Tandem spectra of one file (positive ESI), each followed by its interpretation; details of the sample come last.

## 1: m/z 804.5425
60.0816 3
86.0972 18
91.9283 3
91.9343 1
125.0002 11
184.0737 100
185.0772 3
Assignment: Tentative composition C44H78NNaO8P+. What was isolated is the M+2 isotope of that ion. (p = 0.62). It comes off at 633 s.

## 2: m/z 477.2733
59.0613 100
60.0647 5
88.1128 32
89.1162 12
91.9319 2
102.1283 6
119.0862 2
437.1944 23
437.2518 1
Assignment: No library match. Formula: undetermined. Small ions: 102.1283 C6H16N+, 88.1128 C5H14N+, 59.0613 C2H7N2+. It comes off at 135 s.

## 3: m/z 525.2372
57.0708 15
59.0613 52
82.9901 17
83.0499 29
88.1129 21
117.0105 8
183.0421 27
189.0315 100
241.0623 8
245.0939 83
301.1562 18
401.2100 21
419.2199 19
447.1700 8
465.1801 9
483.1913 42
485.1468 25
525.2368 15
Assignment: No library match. Formula: undetermined. Neutral losses: C3H6 to 483.1913. Small ions: 88.1129 C5H14N+, 83.0499 C5H7O+, 59.0613 C2H7N2+. It comes off at 142 s.

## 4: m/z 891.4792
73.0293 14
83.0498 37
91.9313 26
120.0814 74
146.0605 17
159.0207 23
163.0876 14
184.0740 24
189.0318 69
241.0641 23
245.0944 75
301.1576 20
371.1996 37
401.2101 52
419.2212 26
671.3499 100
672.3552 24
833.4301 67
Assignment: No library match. Formula: undetermined. Small ions: 120.0814 C8H10N+, 73.0293 C3H5O2+. Often a marker: 120.0814 (phenylalanine immonium); isomers are possible. It comes off at 287 s.

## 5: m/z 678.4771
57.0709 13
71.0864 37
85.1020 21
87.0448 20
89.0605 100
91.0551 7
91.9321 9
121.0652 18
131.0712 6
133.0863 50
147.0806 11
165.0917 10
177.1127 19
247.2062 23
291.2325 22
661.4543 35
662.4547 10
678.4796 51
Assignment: Tentatively CC(C)CCCCCCc1ccc(OCCOCCOCCOCCOCCOCCOCCOCCOCCOCCO)cc1 or a related isomer (C35H64O11, [M+NH4]+). (p = 0.52). It comes off at 197 s.
Candidates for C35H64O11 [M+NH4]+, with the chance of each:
- CCCCCCCCCc1ccc(OCCOCCOCCOCCOCCOCCOCCOCCOCCOCCO)cc1, p=0.29
- CCCCCCC(C)(C)c1ccc(OCCOCCOCCOCCOCCOCCOCCOCCOCCOCCO)cc1, p=0.14
- CC(C)C(C)CC(C)(C)c1ccc(OCCOCCOCCOCCOCCOCCOCCOCCOCCOCCO)cc1, p=0.06
- CC(C)CCCCCCc1ccc(OCCOCCOCCOCCOCCOCCOCCOCCOCCOCCO)cc1, p=0.03
- not listed, p=0.48

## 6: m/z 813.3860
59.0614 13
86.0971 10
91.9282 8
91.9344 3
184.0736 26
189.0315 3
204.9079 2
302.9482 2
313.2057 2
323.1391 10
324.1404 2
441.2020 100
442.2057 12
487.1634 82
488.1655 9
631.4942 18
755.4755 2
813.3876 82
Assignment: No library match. Formula: undetermined. Small ions: 86.0971 C5H12N+, 59.0614 C2H7N2+. It comes off at 312 s.

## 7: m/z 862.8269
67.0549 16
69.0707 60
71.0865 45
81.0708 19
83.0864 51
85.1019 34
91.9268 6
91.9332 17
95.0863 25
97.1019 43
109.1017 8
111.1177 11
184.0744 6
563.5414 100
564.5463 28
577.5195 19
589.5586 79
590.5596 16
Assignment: Tentative composition C55H108NO5+. It comes off at 1037 s.

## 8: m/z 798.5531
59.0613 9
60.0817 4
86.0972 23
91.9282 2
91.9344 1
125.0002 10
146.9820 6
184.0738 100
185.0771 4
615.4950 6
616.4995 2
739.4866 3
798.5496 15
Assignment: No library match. Formula: undetermined. Small ions: 86.0972 C5H12N+, 59.0613 C2H7N2+. It comes off at 505 s.

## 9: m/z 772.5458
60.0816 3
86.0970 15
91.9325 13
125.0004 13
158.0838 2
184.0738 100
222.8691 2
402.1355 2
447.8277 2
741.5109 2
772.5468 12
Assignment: Probably PC 34:3;O, C42H78NO9P, as [M+H]+. (p = 0.86). It comes off at 627 s.

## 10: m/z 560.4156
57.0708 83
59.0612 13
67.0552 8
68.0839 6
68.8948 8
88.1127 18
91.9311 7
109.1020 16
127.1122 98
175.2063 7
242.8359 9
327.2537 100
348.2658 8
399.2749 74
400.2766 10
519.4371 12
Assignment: Tentative composition C30H58NO8+. (p = 0.64). It comes off at 497 s.
Candidates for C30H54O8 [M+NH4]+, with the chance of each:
- bis(octanoyloxymethyl) dodecanedioate, CCCCCCCC(=O)OCOC(=O)CCCCCCCCCCC(=O)OCOC(=O)CCCCCCC, p=0.13
- CCCCCCCC(=O)OC(CO)C1OCC(OC(=O)CCCCCCC)C1OC(=O)CCCCCCC, p=0.06
- not listed, p=0.81

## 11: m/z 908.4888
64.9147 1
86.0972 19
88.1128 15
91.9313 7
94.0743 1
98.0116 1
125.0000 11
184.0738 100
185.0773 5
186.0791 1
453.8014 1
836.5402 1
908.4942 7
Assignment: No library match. Formula: undetermined. Small ions: 88.1128 C5H14N+, 86.0972 C5H12N+. It comes off at 490 s.

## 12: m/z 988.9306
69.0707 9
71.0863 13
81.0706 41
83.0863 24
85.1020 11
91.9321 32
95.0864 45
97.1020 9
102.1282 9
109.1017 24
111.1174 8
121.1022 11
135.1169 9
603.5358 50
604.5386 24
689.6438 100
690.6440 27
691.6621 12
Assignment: The ion is C63H122NO6+. (p = 1.00). It comes off at 1074 s.

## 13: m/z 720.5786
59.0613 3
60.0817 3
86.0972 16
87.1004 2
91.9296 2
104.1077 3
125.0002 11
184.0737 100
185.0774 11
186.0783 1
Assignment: Tentative composition C39H80N2O7P+. What was isolated is the M+1 isotope of that ion. (p = 0.52). It comes off at 692 s.

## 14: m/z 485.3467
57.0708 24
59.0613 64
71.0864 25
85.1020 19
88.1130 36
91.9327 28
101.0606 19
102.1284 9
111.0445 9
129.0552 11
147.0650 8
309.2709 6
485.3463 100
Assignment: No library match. Formula: undetermined. Small ions: 88.1130 C5H14N+, 71.0864 C5H11+, 59.0613 C2H7N2+. It comes off at 360 s.

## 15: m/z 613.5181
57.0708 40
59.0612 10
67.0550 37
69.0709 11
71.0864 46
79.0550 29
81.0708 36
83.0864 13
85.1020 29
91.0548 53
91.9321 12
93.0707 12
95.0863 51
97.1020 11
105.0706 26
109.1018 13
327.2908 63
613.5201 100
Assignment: Tentative composition C40H69O4+. It comes off at 670 s.

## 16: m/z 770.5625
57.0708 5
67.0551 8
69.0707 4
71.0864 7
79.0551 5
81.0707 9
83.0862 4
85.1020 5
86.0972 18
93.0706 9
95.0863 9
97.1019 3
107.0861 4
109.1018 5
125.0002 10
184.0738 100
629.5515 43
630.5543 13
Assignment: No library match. Formula: undetermined. Small ions: 95.0863 C7H11+, 93.0706 C7H9+, 86.0972 C5H12N+. It comes off at 796 s.

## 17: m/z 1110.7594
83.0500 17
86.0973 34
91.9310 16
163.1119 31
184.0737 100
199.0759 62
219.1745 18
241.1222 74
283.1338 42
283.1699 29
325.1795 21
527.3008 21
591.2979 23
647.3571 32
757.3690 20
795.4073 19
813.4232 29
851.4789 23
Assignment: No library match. Formula: undetermined. Small ions: 86.0973 C5H12N+, 83.0500 C5H7O+. It comes off at 510 s.

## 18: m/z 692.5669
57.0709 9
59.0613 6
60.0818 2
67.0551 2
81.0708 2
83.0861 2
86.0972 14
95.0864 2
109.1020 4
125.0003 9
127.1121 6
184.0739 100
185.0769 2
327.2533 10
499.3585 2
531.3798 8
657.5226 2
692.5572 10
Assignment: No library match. Formula: undetermined. Small ions: 86.0972 C5H12N+, 59.0613 C2H7N2+, 57.0709 C4H9+. It comes off at 770 s.

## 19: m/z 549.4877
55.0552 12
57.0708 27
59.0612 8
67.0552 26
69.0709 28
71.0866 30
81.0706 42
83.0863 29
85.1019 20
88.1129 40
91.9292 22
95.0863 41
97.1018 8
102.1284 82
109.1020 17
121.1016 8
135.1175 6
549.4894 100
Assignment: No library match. Formula: undetermined. Small ions: 102.1284 C6H16N+, 95.0863 C7H11+, 81.0706 C6H9+. It comes off at 602 s.

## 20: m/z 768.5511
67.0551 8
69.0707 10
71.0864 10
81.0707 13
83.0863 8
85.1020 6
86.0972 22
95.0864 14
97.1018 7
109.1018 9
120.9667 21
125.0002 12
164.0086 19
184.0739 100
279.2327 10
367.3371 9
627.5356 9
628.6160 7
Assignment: Tentative composition C43H79NO8P+. Class: Glycerophospholipids. (p = 0.59). It comes off at 817 s.

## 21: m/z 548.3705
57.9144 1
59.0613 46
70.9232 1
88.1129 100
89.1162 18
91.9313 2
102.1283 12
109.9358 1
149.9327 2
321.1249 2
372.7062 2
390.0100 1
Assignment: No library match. Formula: undetermined. Small ions: 102.1283 C6H16N+, 88.1129 C5H14N+, 59.0613 C2H7N2+. It comes off at 451 s.

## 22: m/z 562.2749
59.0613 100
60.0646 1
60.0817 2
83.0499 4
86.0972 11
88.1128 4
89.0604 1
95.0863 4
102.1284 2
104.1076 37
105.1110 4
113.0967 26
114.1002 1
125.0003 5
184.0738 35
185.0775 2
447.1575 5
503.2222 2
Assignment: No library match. Formula: undetermined. Small ions: 104.1076 C5H14NO+, 86.0972 C5H12N+, 59.0613 C2H7N2+. Often a marker: 104.1076 (choline); isomers are possible. It comes off at 161 s.

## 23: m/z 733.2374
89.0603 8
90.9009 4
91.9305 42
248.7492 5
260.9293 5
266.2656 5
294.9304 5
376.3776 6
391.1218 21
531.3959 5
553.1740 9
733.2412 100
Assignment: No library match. Formula: undetermined. Neutral losses: C6H12O6 to 553.1740. Small ions: 89.0603 C4H9O2+. Often a marker: 89.0603 (polyethylene glycol unit); isomers are possible. It comes off at 93 s.

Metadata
Species: Homo sapiens
Mass spectrometer: Q-Exactive
Preparation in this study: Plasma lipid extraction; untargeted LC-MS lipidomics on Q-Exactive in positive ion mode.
Clinical group: early-stage lung cancer
Method: positive mode LC-MS, Q-Exactive
Material: plasma
Study: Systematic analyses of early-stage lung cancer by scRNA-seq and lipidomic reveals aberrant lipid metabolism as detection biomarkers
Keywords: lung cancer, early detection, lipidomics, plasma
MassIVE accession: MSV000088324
